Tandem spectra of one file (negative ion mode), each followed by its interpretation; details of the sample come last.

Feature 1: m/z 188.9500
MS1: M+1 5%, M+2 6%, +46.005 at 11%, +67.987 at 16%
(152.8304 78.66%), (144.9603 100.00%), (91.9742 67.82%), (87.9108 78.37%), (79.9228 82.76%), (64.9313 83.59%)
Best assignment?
Reads as inorganic or metal-containing ion. (p = 0.65). Elutes at 1167 s. Collision energy 53.

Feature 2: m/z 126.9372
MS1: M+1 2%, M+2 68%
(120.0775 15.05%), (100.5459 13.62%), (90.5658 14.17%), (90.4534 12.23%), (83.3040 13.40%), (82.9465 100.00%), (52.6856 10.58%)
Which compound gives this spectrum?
Reads as inorganic or metal-containing ion. This scan alone may not settle the call. (p = 0.78). Elutes at 1156 s. Collision energy 53.

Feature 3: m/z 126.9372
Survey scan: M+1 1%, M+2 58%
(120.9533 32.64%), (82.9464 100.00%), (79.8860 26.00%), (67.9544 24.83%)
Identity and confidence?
Reads as inorganic or metal-containing ion. (p = 0.65). Elutes at 1133 s. Collision energy 53.

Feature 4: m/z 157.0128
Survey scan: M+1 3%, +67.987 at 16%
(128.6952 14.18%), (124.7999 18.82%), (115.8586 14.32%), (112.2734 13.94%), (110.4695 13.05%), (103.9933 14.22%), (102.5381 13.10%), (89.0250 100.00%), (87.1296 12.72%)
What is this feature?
Best ion formula, uncertain: C5H2N4NaO-. This ion alone may not settle the call. Some main peaks are unassigned, so the spectrum may be mixed. Elutes at 1170 s. Collision energy 53.

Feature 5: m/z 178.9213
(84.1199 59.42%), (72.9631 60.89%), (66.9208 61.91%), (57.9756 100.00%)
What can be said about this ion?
Reads as inorganic or metal-containing ion. (p = 0.65) The spectrum may be mixed. Elutes at 1153 s. Collision energy 53.

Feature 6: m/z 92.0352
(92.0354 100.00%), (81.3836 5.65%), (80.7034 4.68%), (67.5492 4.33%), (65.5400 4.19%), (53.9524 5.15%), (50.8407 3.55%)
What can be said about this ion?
Best ion formula, uncertain: C2H6NO3-. This scan alone may not settle the call. Elutes at 1146 s. Collision energy 53.

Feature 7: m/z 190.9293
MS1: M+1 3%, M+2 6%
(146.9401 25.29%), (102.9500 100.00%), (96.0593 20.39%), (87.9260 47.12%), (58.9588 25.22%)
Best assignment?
Reads as inorganic or metal-containing ion. (p = 0.80). Elutes at 1160 s. Collision energy 53.

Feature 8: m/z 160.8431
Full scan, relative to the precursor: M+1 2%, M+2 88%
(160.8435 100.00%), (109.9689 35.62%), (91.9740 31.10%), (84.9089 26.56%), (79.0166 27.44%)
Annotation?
Reads as inorganic or metal-containing ion. (p = 0.65). Elutes at 1166 s. Collision energy 53.

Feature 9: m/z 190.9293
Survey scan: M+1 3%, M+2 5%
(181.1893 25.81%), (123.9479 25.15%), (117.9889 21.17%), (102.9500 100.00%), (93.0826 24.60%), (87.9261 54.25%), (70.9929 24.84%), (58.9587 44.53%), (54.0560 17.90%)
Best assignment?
Reads as inorganic or metal-containing ion. (p = 0.80). Elutes at 1136 s. Collision energy 53.

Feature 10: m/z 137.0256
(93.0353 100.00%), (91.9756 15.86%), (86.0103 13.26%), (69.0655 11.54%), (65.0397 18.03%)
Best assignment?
Mass differences fit CO2 to 93.0353. The spectrum may be mixed. Elutes at 1144 s. Collision energy 53.

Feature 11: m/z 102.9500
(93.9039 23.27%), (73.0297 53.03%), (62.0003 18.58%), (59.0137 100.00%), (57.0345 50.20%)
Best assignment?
Not annotated. The spectrum may be mixed. Elutes at 1160 s. Collision energy 53.

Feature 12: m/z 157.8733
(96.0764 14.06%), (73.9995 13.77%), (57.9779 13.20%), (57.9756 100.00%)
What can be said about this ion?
Reads as inorganic or metal-containing ion. (p = 0.65). Elutes at 1154 s. Collision energy 53.

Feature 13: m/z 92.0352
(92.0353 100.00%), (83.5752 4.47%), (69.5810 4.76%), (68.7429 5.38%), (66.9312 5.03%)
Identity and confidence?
Ion formula C2H6NO3-; adduct and structure open. This scan alone may not settle the call. Elutes at 1169 s. Collision energy 53.

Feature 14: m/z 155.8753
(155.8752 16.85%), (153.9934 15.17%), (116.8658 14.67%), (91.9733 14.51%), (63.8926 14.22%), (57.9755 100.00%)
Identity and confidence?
Reads as inorganic or metal-containing ion. (p = 0.65). Elutes at 1147 s. Collision energy 53.

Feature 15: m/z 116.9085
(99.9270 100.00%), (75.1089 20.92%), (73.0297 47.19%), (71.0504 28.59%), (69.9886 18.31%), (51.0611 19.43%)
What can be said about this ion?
Unassigned. The spectrum may be mixed. Elutes at 1140 s. Collision energy 53.

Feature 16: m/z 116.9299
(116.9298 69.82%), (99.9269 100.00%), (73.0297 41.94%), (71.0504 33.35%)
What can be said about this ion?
Reads as inorganic or metal-containing ion. This scan alone may not settle the call. (p = 0.78) The spectrum may be mixed. Elutes at 1147 s. Collision energy 53.

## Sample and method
Species: Rattus norvegicus
Acquired on: Thermo Q Exactive Orbitrap
Dose: 15 mg/kg/day
Time: 3 weeks treatment
Treatment: fluoxetine
Health: control (group housed)
Material: serum
Sample: group: Control
Title: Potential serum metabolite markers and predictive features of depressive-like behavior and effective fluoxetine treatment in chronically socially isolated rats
